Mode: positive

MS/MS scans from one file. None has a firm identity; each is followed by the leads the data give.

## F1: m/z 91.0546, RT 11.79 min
strong (>30%): 91.0544 [C7H7+ precursor]
medium (5-30%): 65.0391 [C5H5+ loss of C2H2]
weak (<5%): 51.5826 79.4447 87.1524
Result: Ion formula probably C7H7+. Possibly formed in the source.

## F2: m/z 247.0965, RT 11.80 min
strong (>30%): 53.0028 [C3HO+] 189.0541 [C11H9O3+ loss of C3H6O]
medium (5-30%): 53.9982 124.0869
Result: Likely Diallyl phthalate, C=CCOC(=O)c1ccccc1C(=O)OCC=C (C14H14O4, [M+H]+).
Candidates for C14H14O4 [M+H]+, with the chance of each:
  75% Diallyl phthalate, C=CCOC(=O)c1ccccc1C(=O)OCC=C
  13% bis(prop-2-enyl) benzene-1,4-dicarboxylate, C=CCOC(=O)c1ccc(C(=O)OCC=C)cc1
  8% bis(prop-2-enyl) benzene-1,3-dicarboxylate, C=CCOC(=O)c1cccc(C(=O)OCC=C)c1
  4% not listed

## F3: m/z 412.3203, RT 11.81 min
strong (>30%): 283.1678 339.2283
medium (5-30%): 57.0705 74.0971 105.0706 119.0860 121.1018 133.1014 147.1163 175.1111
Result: Ion formula probably C27H42NO2+.

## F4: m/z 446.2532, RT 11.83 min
strong (>30%): 119.0858 [C9H11+]
medium (5-30%): 69.0342 [C4H5O+] 107.0856 [C8H11+] 135.0805 [C9H11O+] 415.2104 [C24H31O6+ loss of CH5N]
weak (<5%): 281.1362
Result: Likely formula C25H32O6 ([M+NH4]+, ion C25H36NO6+).
Candidates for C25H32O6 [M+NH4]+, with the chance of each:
  13% Cc1ccc(C2OC(C(O)CO)C3OC(c4ccc(C)c(C)c4)OC(C)C3O2)cc1C
  9% Cc1ccc(C2OC3COC(c4ccc(C(C)C)cc4)OC3C(C(O)CO)O2)cc1C
  5% Cc1ccc(C2OCC3OC(c4ccc(C(C)C)cc4)OC(C(O)CO)C3O2)cc1C
  73% not listed

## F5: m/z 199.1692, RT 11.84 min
strong (>30%): 69.0707 [C5H9+] 111.1172 [C8H15+ loss of C4H8O2]
medium (5-30%): 55.0552 [C4H7+] 71.0498 [C4H7O+] 74.0970 83.0858 [C6H11+] 100.0759
weak (<5%): 57.0704 [C4H9+]
Result: Likely formula C12H22O2 ([M+H]+, ion C12H23O2+).

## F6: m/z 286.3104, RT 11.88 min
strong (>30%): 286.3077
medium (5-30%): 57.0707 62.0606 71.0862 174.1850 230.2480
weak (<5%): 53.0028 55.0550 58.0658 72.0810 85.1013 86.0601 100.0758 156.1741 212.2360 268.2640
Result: Losses from the precursor: C4H8 to 230.2480. Small ions: 174.1850 C10H24NO+, 86.0601 C4H8NO+, 72.0810 C4H10N+, 71.0862 C5H11+, 62.0606 C2H8NO+, 58.0658 C3H8N+, 55.0550 C4H7+.

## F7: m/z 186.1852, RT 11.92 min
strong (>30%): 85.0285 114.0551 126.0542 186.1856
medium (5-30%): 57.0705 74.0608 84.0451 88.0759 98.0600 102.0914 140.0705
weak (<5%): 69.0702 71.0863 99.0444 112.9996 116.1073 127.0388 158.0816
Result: Likely formula C11H23NO ([M+H]+, ion C11H24NO+).

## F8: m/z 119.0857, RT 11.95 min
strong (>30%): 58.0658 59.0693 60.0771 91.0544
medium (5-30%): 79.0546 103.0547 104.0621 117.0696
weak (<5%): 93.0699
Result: Losses from the precursor: C2H4 to 91.0544. Small ions: 117.0696 C9H9+, 103.0547 C8H7+, 91.0544 C7H7+, 79.0546 C6H7+. Often a marker: 91.0544 (benzyl or tropylium); isomers are possible.

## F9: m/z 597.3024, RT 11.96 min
strong (>30%): 67.0547 [C5H7+] 81.0704 [C6H9+] 337.2694
medium (5-30%): 55.0551 [C4H7+] 57.0344 [C3H5O+] 69.0707 [C5H9+] 79.0547 [C6H7+] 83.0858 [C6H11+] 91.0545 [C7H7+] 93.0700 [C7H9+] 95.0855 [C7H11+] 98.9845 [H4O4P+] 109.1011 [C8H13+]
weak (<5%): 97.1017 [C7H13+] 105.0703 [C8H9+] 107.0857 [C8H11+]
Result: Composition C27H50O12P+; not identified further.

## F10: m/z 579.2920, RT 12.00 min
strong (>30%): 67.0548 [C5H7+] 81.0705 [C6H9+] 95.0856 [C7H11+] 98.9846 [H4O4P+] 155.0107 [C3H8O5P+] 337.2696
medium (5-30%): 55.0548 [C4H7+] 57.0341 [C3H5O+] 69.0702 [C5H9+] 79.0549 [C6H7+] 83.0860 [C6H11+] 91.0546 [C7H7+] 93.0701 [C7H9+] 109.1012 [C8H13+] 121.1005 [C9H13+] 245.2259 [C18H29+] 263.2355 317.0605
Result: Ion formula probably C27H48O11P+. Class: Glycerophospholipids.

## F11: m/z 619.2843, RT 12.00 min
strong (>30%): 283.0189 [C6H13NaO9P+] 619.2867 [C27H49NaO12P+ precursor]
medium (5-30%): 55.0551 [C4H7+] 57.0344 [C3H5O+] 67.0546 [C5H7+] 69.0706 [C5H9+] 79.0545 [C6H7+] 81.0701 [C6H9+] 83.0862 [C6H11+] 93.0705 [C7H9+] 95.0859 [C7H11+] 109.1016 [C8H13+] 203.0531 [C6H12NaO6+] 337.2755 [C21H37O3+]
weak (<5%): 265.0059
Result: Likely the lipid LPI 18:2 (C27H49O12P, [M+Na]+).

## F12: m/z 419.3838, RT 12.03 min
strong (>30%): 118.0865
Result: Tentative formulas, best first: C23H51N2O4+ 0.20. Small ions: 118.0865 C5H12NO2+.

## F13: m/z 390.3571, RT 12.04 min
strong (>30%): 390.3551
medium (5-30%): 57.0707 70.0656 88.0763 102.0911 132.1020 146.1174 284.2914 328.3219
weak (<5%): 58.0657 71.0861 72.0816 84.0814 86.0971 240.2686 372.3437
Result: Small ions: 132.1020 C6H14NO2+, 88.0763 C4H10NO+, 86.0971 C5H12N+, 84.0814 C5H10N+, 72.0816 C4H10N+, 71.0861 C5H11+, 70.0656 C4H8N+, 58.0657 C3H8N+. Often a marker: 70.0656 (proline immonium); isomers are possible.

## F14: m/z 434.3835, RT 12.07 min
strong (>30%): 328.3216 [C20H42NO2+] 434.3864 [C24H52NO5+ precursor]
medium (5-30%): 57.0708 [C4H9+] 70.0656 [C4H8N+] 132.1019 [C6H14NO2+] 146.1177 [C7H16NO2+] 372.3431
weak (<5%): 58.0658 [C3H8N+] 71.0863 [C5H11+] 72.0811 [C4H10N+] 84.0815 [C5H10N+] 86.0972 [C5H12N+] 88.0756 [C4H10NO+] 89.0598 114.0917 [C6H12NO+] 118.0864 [C5H12NO2+] 176.1283 [C8H18NO3+] 240.2687 [C16H34N+]
Result: Likely formula C24H51NO5 ([M+H]+, ion C24H52NO5+).
Candidates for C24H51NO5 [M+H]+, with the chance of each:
  22% CCCCCCCCCCCCCCN(CCOCCO)CCOCCOCCO (in silico)
  78% not listed

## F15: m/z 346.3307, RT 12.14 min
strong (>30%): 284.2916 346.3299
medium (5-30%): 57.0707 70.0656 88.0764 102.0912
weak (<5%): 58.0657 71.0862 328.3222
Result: Small ions: 88.0764 C4H10NO+, 71.0862 C5H11+, 70.0656 C4H8N+. Often a marker: 70.0656 (proline immonium); isomers are possible.

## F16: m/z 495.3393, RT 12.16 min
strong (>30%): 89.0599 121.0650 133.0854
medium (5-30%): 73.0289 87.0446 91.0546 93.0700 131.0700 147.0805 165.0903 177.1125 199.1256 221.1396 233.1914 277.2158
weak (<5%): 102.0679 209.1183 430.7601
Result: Small ions: 121.0650 C8H9O+, 93.0700 C7H9+, 91.0546 C7H7+, 89.0599 C4H9O2+, 87.0446 C4H7O2+, 73.0289 C3H5O2+. Often a marker: 89.0599 (polyethylene glycol unit); isomers are possible.

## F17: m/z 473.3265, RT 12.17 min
strong (>30%): 89.0599 121.0650 [C8H9O+] 133.0854
medium (5-30%): 73.0289 [C3H5O2+] 87.0446 [C4H7O2+] 91.0544 [C7H7+] 93.0700 [C7H9+] 131.0701 [C6H11O3+] 147.0805 [C10H11O+] 165.0903 [C10H13O2+] 177.1124 199.1258 209.1181 [C12H17O3+] 221.1394 233.1912 [C16H25O+] 277.2162 [C18H29O2+]
weak (<5%): 175.0958 [C8H15O4+] 408.7484
Result: Likely formula C29H44O5 ([M+H]+, ion C29H45O5+).

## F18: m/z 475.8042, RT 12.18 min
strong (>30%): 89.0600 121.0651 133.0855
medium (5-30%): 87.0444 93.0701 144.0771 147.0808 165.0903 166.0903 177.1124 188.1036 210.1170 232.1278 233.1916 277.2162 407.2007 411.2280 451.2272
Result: Small ions: 144.0771 C5H10N3O2+, 121.0651 C8H9O+, 93.0701 C7H9+, 89.0600 C4H9O2+, 87.0444 C4H7O2+. Often a marker: 89.0600 (polyethylene glycol unit); isomers are possible.

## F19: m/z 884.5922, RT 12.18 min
strong (>30%): 87.0446 [C4H7O2+] 89.0600 [C4H9O2+] 133.0854 [C6H13O3+]
medium (5-30%): 91.0545 [C7H7+] 119.0859 [C9H11+] 121.0650 [C8H9O+] 131.0700 [C6H11O3+] 147.0806 [C10H11O+] 150.0673 165.0903 [C10H13O2+] 175.0955 177.1125 [C8H17O4+] 221.1393 [C10H21O5+] 233.1912 [C16H25O+] 277.2159 [C18H29O2+] 321.2389 867.5718 [C44H83O16+ loss of NH3] 884.5903 [C44H86NO16+ precursor]
Result: Tentatively CC(C)(C)CC(C)(C)c1ccc(OCCOCCOCCOCCOCCOCCOCCOCCOCCOCCOCCOCCOCCOCCOCCO)cc1 (C44H82O16, [M+NH4]+).
Candidates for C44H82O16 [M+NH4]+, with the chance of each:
  56% CC(C)(C)CC(C)(C)c1ccc(OCCOCCOCCOCCOCCOCCOCCOCCOCCOCCOCCOCCOCCOCCOCCO)cc1
  44% not listed

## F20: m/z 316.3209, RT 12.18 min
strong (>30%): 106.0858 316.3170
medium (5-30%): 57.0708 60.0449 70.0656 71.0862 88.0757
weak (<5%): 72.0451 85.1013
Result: Small ions: 106.0858 C4H12NO2+, 88.0757 C4H10NO+, 85.1013 C6H13+, 72.0451 C3H6NO+, 71.0862 C5H11+, 70.0656 C4H8N+, 60.0449 C2H6NO+. Often a marker: 70.0656 (proline immonium); isomers are possible.

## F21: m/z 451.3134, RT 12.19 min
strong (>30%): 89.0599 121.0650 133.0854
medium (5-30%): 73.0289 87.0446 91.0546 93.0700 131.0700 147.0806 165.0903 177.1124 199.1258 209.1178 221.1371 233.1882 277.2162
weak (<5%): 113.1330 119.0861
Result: Small ions: 121.0650 C8H9O+, 93.0700 C7H9+, 91.0546 C7H7+, 89.0599 C4H9O2+, 87.0446 C4H7O2+, 73.0289 C3H5O2+. Often a marker: 89.0599 (polyethylene glycol unit); isomers are possible.

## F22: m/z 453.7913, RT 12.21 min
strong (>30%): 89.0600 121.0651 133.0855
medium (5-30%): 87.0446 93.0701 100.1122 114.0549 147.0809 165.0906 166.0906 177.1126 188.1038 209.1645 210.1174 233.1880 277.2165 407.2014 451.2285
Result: Small ions: 121.0651 C8H9O+, 114.0549 C5H8NO2+, 100.1122 C6H14N+, 93.0701 C7H9+, 89.0600 C4H9O2+, 87.0446 C4H7O2+. Often a marker: 89.0600 (polyethylene glycol unit); isomers are possible.

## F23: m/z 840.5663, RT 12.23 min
strong (>30%): 87.0446 [C4H7O2+] 89.0599 [C4H9O2+] 133.0854 [C6H13O3+]
medium (5-30%): 91.0546 [C7H7+] 119.0859 [C9H11+] 121.0650 [C8H9O+] 131.0700 [C6H11O3+] 147.0805 [C10H11O+] 150.0672 165.0903 [C10H13O2+] 175.0955 177.1124 [C8H17O4+] 221.1395 [C10H21O5+] 233.1912 [C16H25O+] 277.2160 [C18H29O2+] 321.2391 823.5418 [C42H79O15+ loss of NH3] 840.5675 [C42H82NO15+ precursor]
Result: Likely formula C42H78O15 ([M+NH4]+, ion C42H82NO15+).
Candidates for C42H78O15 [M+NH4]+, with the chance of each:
  30% Triton X-100.14, CC(C)(C)CC(C)(C)c1ccc(OCCOCCOCCOCCOCCOCCOCCOCCOCCOCCOCCOCCOCCOCCO)cc1
  15% CCCCCCCCc1ccc(OCCOCCOCCOCCOCCOCCOCCOCCOCCOCCOCCOCCOCCOCCO)cc1
  55% not listed

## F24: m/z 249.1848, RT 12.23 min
strong (>30%): 57.0707 [C4H9+] 193.1226 [C12H17O2+ loss of C4H8] 249.1850 [C16H25O2+ precursor]
medium (5-30%): 137.0602 [C8H9O2+]
weak (<5%): 161.0964 [C11H13O+ loss of C5H12O]
Result: Likely 3',5'-Bis(tert-butyl)-4'-hydroxyacetophenone, CC(=O)c1cc(C(C)(C)C)c(O)c(C(C)(C)C)c1 (C16H24O2, [M+H]+).
Candidates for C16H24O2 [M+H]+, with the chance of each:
  76% 3',5'-Bis(tert-butyl)-4'-hydroxyacetophenone, CC(=O)c1cc(C(C)(C)C)c(O)c(C(C)(C)C)c1
  3% 1-(3,5-ditert-butyl-2-hydroxyphenyl)ethanone, CC(=O)c1cc(C(C)(C)C)cc(C(C)(C)C)c1O
  3% 7-tert-butyl-2,2,8-trimethyl-3,4-dihydrochromen-6-ol, Cc1c2c(cc(O)c1C(C)(C)C)CCC(C)(C)O2
  18% not listed

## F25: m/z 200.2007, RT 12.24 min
strong (>30%): 200.2017 [C12H26NO+ precursor]
medium (5-30%): 57.0708 [C4H9+] 74.0607 [C3H8NO+] 88.0757 [C4H10NO+] 102.0913 [C5H12NO+ loss of C7H14]
weak (<5%): 53.0028 55.0551 [C4H7+] 69.0707 [C5H9+] 71.0862 [C5H11+] 81.0702 [C6H9+] 83.0858 [C6H11+] 85.1013 [C6H13+] 86.0603 [C4H8NO+] 97.1017 [C7H13+] 100.0759 [C5H10NO+] 116.1073 [C6H14NO+ loss of C6H12] 130.1233 [C7H16NO+ loss of C5H10]
Result: [M+H]+ of C12H25NO; probably Dodecanamide, CCCCCCCCCCCC(N)=O or a near isomer. Class: Fatty Acyls.
Candidates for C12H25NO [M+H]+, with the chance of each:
  76% Dodecanamide, CCCCCCCCCCCC(N)=O
  24% not listed
